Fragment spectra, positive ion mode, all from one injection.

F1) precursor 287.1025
DOMINANT (above 25% of base peak): 255.0767 [C14H11N2O3+ (loss of CH4O)]
INTERMEDIATE (5-25%): 287.1013 [C15H15N2O4+ precursor],237.1120,211.0868 [C13H11N2O+ (loss of C2H4O3)],209.1177,195.1015,179.0596 [C12H7N2+ (loss of C3H8O4)],177.0912 [C11H13O2+ (loss of C4H2N2O2)],177.0552 [C10H9O3+ (loss of C5H6N2O)],167.0708 [C9H11O3+ (loss of C6H4N2O)],163.0755 [C10H11O2+ (loss of C5H4N2O2)],149.0963,135.0807 [C9H11O+ (loss of C6H4N2O3)],131.0857 [C10H11+ (loss of C5H4N2O4)],119.0856 [C9H11+ (loss of C6H4N2O4)],113.0962,109.0649 [C7H9O+ (loss of C8H6N2O3)],107.0857 [C8H11+ (loss of C7H4N2O4)],95.0856 [C7H11+ (loss of C8H4N2O4)],93.0700 [C7H9+ (loss of C8H6N2O4)],85.1014,81.0701 [C6H9+]
Interpretation: Likely formula C15H14N2O4 ([M+H]+, ion C15H15N2O4+). (p = 0.75). Retention time: 6.3 min.
Chance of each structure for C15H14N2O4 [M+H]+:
- COC(OC)c1nc(C(=O)O)cc2c1[nH]c1ccccc12 (in silico) (0.14)
- not listed (0.86)

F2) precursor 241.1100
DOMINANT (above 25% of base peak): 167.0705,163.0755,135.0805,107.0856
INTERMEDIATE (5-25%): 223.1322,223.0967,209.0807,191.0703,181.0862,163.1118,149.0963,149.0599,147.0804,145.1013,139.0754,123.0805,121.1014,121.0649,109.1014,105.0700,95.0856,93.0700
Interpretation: By mass alone: 163.1118 C11H15O+, 149.0963 C10H13O+, 145.1013 C11H13+, 135.0805 C9H11O+, 123.0805 C8H11O+, 121.1014 C9H13+, 121.0649 C8H9O+, 109.1014 C8H13+, 107.0856 C8H11+, 105.0700 C8H9+, 95.0856 C7H11+, 93.0700 C7H9+. Retention time: 6.3 min.

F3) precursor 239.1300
DOMINANT (above 25% of base peak): 239.1281 [C13H19O4+ precursor],221.1174 [C13H17O3+ (loss of H2O)],203.1066 [C13H15O2+ (loss of 2 H2O)],197.1173 [C11H17O3+ (loss of C2H2O)],179.1067 [C11H15O2+ (loss of C2H4O2)],163.0756 [C10H11O2+ (loss of C3H8O2)],161.0962 [C11H13O+ (loss of C2H6O3)],139.0754 [C8H11O2+ (loss of C5H8O2)],137.0962 [C9H13O+ (loss of C4H6O3)],125.0962 [C8H13O+ (loss of C5H6O3)],121.0648 [C8H9O+ (loss of C5H10O3)],107.0856 [C8H11+ (loss of C5H8O4)],97.0648 [C6H9O+ (loss of C7H10O3)],95.0856 [C7H11+ (loss of C6H8O4)],85.0286 [C4H5O2+ (loss of C9H14O2)]
INTERMEDIATE (5-25%): 193.1224 [C12H17O2+ (loss of CH2O2)],181.0860 [C10H13O3+ (loss of C3H6O)],179.0707 [C10H11O3+ (loss of C3H8O)],155.1067 [C9H15O2+ (loss of C4H4O2)],153.0911 [C9H13O2+ (loss of C4H6O2)],119.0856 [C9H11+ (loss of C4H8O4)],109.0648 [C7H9O+ (loss of C6H10O3)]
Interpretation: Likely formula C13H18O4 ([M+H]+, ion C13H19O4+). (p = 0.71). Retention time: 6.3 min.

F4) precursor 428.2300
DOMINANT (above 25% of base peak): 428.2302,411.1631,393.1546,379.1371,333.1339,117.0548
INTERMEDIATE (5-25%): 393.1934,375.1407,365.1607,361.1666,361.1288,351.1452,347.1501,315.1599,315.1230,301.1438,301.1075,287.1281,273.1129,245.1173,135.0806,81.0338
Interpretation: Likely formula C21H30O8 ([M+NH4]+, ion C21H34NO8+). Retention time: 6.3 min.

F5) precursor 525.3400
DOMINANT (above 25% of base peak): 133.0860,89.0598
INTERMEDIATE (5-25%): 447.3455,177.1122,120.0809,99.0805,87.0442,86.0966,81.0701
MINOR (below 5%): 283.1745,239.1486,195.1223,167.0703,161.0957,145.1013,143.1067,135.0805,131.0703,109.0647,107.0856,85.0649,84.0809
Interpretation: By mass alone: 133.0860 C6H13O3+, 120.0809 C8H10N+, 99.0805 C6H11O+, 89.0598 C4H9O2+, 87.0442 C4H7O2+, 86.0966 C5H12N+, 81.0701 C6H9+. Retention time: 6.3 min.

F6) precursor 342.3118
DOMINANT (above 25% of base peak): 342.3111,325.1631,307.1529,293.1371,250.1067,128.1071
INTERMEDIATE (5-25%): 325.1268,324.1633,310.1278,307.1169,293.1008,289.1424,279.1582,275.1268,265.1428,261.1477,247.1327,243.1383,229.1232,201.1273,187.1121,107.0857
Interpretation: Ion formula probably C19H40N3O2+. Much of the strong signal is not assigned to this ion. Retention time: 6.4 min.

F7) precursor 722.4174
DOMINANT (above 25% of base peak): 117.0547 [C5H9O3+],87.0442 [C4H7O2+]
INTERMEDIATE (5-25%): 175.0969 [C8H15O4+],161.0812 [C7H13O4+],133.0859 [C6H13O3+],131.0703 [C6H11O3+],116.0708,99.0441 [C5H7O2+],89.0599 [C4H9O2+],86.0967
MINOR (below 5%): 722.4141 [C31H64NO17+ precursor],224.2131,120.0808,117.0913,101.0596,84.0447
Interpretation: [M+NH4]+ of C31H60O17; a weak lead is COC(=O)CCOCCOCCOCCOCCOCCOCCOCCOCCOCCOCCOCCOCCOCC(=O)OC or something close to it. Class: Carboxylic acids and derivatives. (p = 0.50). Retention time: 6.4 min.
Chance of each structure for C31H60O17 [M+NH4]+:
- COC(=O)CCOCCOCCOCCOCCOCCOCCOCCOCCOCCOCCOCCOCCOCC(=O)OC (0.28)
- COC(=O)CCOCCOCCOCCOCCOCCOCCOCCOCCOCCOCCOCCOCCOCCC(=O)O (0.22)
- not listed (0.50)

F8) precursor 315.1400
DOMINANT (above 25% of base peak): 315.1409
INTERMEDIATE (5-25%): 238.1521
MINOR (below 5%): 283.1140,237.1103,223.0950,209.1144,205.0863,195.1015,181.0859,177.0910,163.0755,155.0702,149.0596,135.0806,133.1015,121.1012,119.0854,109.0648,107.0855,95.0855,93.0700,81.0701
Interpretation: Neutral losses: CH4O to 283.1140. By mass alone: 135.0806 C9H11O+, 133.1015 C10H13+, 121.1012 C9H13+, 119.0854 C9H11+, 109.0648 C7H9O+, 107.0855 C8H11+, 95.0855 C7H11+, 93.0700 C7H9+, 81.0701 C6H9+. Retention time: 6.4 min.

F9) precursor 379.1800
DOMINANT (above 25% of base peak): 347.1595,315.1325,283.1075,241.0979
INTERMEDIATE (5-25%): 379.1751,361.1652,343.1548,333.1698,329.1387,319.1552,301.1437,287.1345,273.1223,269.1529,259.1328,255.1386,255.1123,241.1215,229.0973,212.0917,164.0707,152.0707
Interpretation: By mass alone: 152.0707 C8H10NO2+. Retention time: 6.4 min.

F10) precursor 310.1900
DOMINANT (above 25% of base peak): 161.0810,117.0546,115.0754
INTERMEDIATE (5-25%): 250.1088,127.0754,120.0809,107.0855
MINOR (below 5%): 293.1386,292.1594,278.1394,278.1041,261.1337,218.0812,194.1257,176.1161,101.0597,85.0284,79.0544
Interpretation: By mass alone: 120.0809 C8H10N+, 117.0546 C5H9O3+, 115.0754 C6H11O2+, 107.0855 C8H11+. Retention time: 6.4 min.

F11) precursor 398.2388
DOMINANT (above 25% of base peak): 141.0910 [C8H13O2+],117.0547 [C5H9O3+]
INTERMEDIATE (5-25%): 381.1510,363.1811,363.1433,349.1281,345.1699,335.1487,331.1171,321.1334,317.1751,317.1381,311.3047,303.1223,285.1483,275.1279,267.1432 [C11H23O7+ (loss of C6H13NO2)],257.1173,161.0809 [C7H13O4+],115.0755 [C6H11O2+],97.1013 [C7H13+],89.0598 [C4H9O2+]
Interpretation: Likely formula C17H32O9 ([M+NH4]+, ion C17H36NO9+). Class: Carboxylic acids and derivatives. This scan alone may not settle the call. (p = 0.89). Retention time: 6.4 min.

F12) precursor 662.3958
DOMINANT (above 25% of base peak): 187.0965 [C9H15O4+],155.0706 [C8H11O3+],133.0859 [C6H13O3+],89.0599 [C4H9O2+],86.0966
INTERMEDIATE (5-25%): 163.0759 [C10H11O2+],159.0654 [C7H11O4+],151.0761 [C9H11O2+],136.0763,129.1021,120.0808,117.0546 [C5H9O3+],116.0708,111.0442 [C6H7O2+],102.0550,99.0440 [C5H7O2+],87.0442 [C4H7O2+],85.0287 [C4H5O2+],84.0814,84.0445,83.0492 [C5H7O+],81.0700 [C6H9+]
Interpretation: Ion formula C29H60NO15+; adduct and structure open. This scan alone may not settle the call. (p = 0.94). Retention time: 6.5 min.

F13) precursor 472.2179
DOMINANT (above 25% of base peak): 437.1844,423.1712,419.1651,405.1550 [C21H25O8+ (loss of CH9NO2)],387.1422,377.1617,359.1490 [C20H23O6+ (loss of C2H11NO4)],345.1335 [C19H21O6+ (loss of C3H13NO4)],327.1229 [C19H19O5+ (loss of C3H15NO5)],317.1390,299.1275,155.1067 [C9H15O2+],117.0547 [C5H9O3+],113.0597 [C6H9O2+],89.0597 [C4H9O2+]
INTERMEDIATE (5-25%): 455.1968,447.3476,391.1825 [C17H29NO9+•],331.1537 [C19H23O5+ (loss of C3H11NO5)],285.1122,257.1171 [C16H17O3+],101.0597 [C5H9O2+]
Interpretation: Ion formula probably C22H34NO10+. (p = 0.82). Retention time: 6.5 min.

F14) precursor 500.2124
DOMINANT (above 25% of base peak): 465.2160,465.1626,451.1611 [C22H27O10+ (loss of CH7NO)],447.3458,433.1394,405.1549 [C21H25O8+ (loss of C2H9NO3)],387.1404,373.1265,359.1497 [C20H23O6+ (loss of C3H11NO5)],345.1330,327.1227,313.1069,299.1278,257.1163,243.1010 [C15H15O3+],155.1068 [C9H15O2+],117.0547 [C5H9O3+],99.0443 [C5H7O2+],86.0965
INTERMEDIATE (5-25%): 341.1389 [C20H21O5+ (loss of C3H13NO6)],285.1123,147.0804 [C10H11O+]
Interpretation: Ion formula probably C23H34NO11+. (p = 0.58). Retention time: 6.5 min.

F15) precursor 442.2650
DOMINANT (above 25% of base peak): 117.0547 [C5H9O3+],115.0754 [C6H11O2+]
INTERMEDIATE (5-25%): 161.0811 [C7H13O4+],127.0754 [C7H11O2+],97.1012 [C7H13+]
MINOR (below 5%): 442.2635 [C19H40NO10+ precursor],425.1846,407.1700,393.1565,389.1559,379.1774,375.1436,361.1655,357.1337,347.1495,329.1387,315.1227,301.1436,287.1280,269.1177,141.0910 [C8H13O2+],89.0598
Interpretation: Likely formula C19H36O10 ([M+NH4]+, ion C19H40NO10+). Class: Carboxylic acids and derivatives. (p = 0.90). Retention time: 6.5 min.

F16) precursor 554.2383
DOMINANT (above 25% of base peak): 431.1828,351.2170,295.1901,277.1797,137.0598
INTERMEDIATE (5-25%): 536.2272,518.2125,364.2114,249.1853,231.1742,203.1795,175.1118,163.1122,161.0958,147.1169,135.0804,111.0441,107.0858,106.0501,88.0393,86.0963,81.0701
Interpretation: By mass alone: 163.1122 C11H15O+, 147.1169 C11H15+, 135.0804 C9H11O+, 111.0441 C6H7O2+, 107.0858 C8H11+, 106.0501 C3H8NO3+, 88.0393 C3H6NO2+, 86.0963 C5H12N+, 81.0701 C6H9+. Retention time: 6.6 min.

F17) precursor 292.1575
DOMINANT (above 25% of base peak): 292.1578 [C13H26NO4S+ precursor],275.1307 [C13H23O4S+ (loss of NH3)],157.1225 [C9H17O2+ (loss of C4H9NO2S)],157.0683 [C8H13OS+ (loss of C5H13NO3)],153.1276 [C10H17O+ (loss of C3H9NO3S)],135.1169 [C10H15+ (loss of C3H11NO4S)],125.0962 [C8H13O+ (loss of C5H13NO3S)],115.0577 [C6H11S+ (loss of C7H15NO4)],107.0856 [C8H11+ (loss of C5H15NO4S)],97.1013 [C7H13+ (loss of C6H13NO4S)],83.0857 [C6H11+]
INTERMEDIATE (5-25%): 274.1464 [C13H24NO3S+ (loss of H2O)],232.1343,171.1381 [C10H19O2+ (loss of C3H7NO2S)],143.0892 [C8H15S+ (loss of C5H11NO4)],130.0500 [C5H8NO3+ (loss of C8H18OS)],129.0734 [C7H13S+ (loss of C6H13NO4)],97.0649 [C6H9O+ (loss of C7H17NO3S)],95.0857 [C7H11+ (loss of C6H15NO4S)],93.0700 [C7H9+ (loss of C6H17NO4S)],81.0701 [C6H9+],79.0544 [C6H7+]
Interpretation: Ion formula C13H26NO4S+; adduct and structure open. This scan alone may not settle the call. (p = 0.96). Retention time: 6.6 min.

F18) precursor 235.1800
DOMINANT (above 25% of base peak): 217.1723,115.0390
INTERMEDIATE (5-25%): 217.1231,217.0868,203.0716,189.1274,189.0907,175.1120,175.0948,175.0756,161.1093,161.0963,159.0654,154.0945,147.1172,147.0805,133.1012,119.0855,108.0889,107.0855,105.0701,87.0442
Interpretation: By mass alone: 147.1172 C11H15+, 133.1012 C10H13+, 119.0855 C9H11+, 107.0855 C8H11+, 105.0701 C8H9+. Retention time: 6.6 min.

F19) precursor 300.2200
DOMINANT (above 25% of base peak): 99.0441 [C5H7O2+]
INTERMEDIATE (5-25%): 300.2183 [C16H30NO4+ precursor],283.1535,265.1435,241.1435 [C13H21O4+ (loss of C3H9N)],223.1328 [C13H19O3+ (loss of C3H11NO)],85.0285 [C4H5O2+]
MINOR (below 5%): 268.1546,251.0920,225.1123,207.1017,205.1224,181.1221,181.0859,123.0805,107.0853
Interpretation: Ion formula probably C16H30NO4+. (p = 0.79). Retention time: 6.6 min.

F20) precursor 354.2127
DOMINANT (above 25% of base peak): 305.1956,155.1068 [C9H15O2+ (loss of C6H17NO6)],117.0547 [C5H9O3+],115.0755 [C6H11O2+]
INTERMEDIATE (5-25%): 337.1649,337.1276,323.1124,319.1537,309.1331,277.1072,195.1230 [C8H19O5+ (loss of C7H13NO3)],177.1122 [C8H17O4+ (loss of C7H15NO4)],161.0810 [C7H13O4+ (loss of C8H19NO4)],150.0914 [C9H12NO+],143.1068 [C8H15O2+],133.0858 [C6H13O3+],129.0910 [C7H13O2+],127.0754 [C7H11O2+],111.0805 [C7H11O+],99.0441 [C5H7O2+],89.0598 [C4H9O2+],83.0857 [C6H11+]
Interpretation: Likely formula C15H28O8 ([M+NH4]+, ion C15H32NO8+). (p = 0.89). Retention time: 6.6 min.

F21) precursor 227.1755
DOMINANT (above 25% of base peak): 227.1792,195.1016,167.1067 [C10H15O2+ (loss of C2H8N2)],166.1591 [C11H20N+ (loss of CH3NO2)],163.0755,149.0962 [C10H13O+ (loss of C2H10N2O)],135.0805 [C9H11O+ (loss of C3H12N2O)],129.0658 [C5H9N2O2+ (loss of C7H14)],121.0648 [C8H9O+ (loss of C4H14N2O)],107.0855 [C8H11+ (loss of C4H12N2O2)],100.1121 [C6H14N+ (loss of C6H9NO2)],86.0602 [C4H8NO+ (loss of C8H15NO)]
INTERMEDIATE (5-25%): 209.1669,184.1698 [C11H22NO+ (loss of HNCO)],167.0708,149.0599,135.1171 [C10H15+ (loss of C2H8N2O2)],121.1012 [C9H13+ (loss of C3H10N2O2)],117.0700 [C9H9+ (loss of C3H14N2O2)],95.0855 [C7H11+ (loss of C5H12N2O2)],93.0699 [C7H9+ (loss of C5H14N2O2)],81.0701 [C6H9+ (loss of C6H14N2O2)]
Interpretation: Likely formula C12H22N2O2 ([M+H]+, ion C12H23N2O2+). (p = 0.86). Retention time: 6.6 min.

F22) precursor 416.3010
DOMINANT (above 25% of base peak): 416.3018 [C22H42NO6+ precursor],99.0441 [C5H7O2+]
INTERMEDIATE (5-25%): 381.1518,367.1373,349.1293,339.1447,321.1341,307.1184,303.1232,289.1078,261.1131,195.1745 [C13H23O+],177.1640 [C13H21+],163.1482 [C12H19+],135.1169 [C10H15+],121.1013 [C9H13+],109.1012 [C8H13+],107.0856 [C8H11+],95.0856 [C7H11+],93.0700 [C7H9+],85.0286 [C4H5O2+],81.0701 [C6H9+]
Interpretation: Ion formula probably C22H42NO6+. (p = 0.88). Retention time: 6.6 min.

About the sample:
Source given for the study: environmental samples
Instrument: Q Exactive
Preparation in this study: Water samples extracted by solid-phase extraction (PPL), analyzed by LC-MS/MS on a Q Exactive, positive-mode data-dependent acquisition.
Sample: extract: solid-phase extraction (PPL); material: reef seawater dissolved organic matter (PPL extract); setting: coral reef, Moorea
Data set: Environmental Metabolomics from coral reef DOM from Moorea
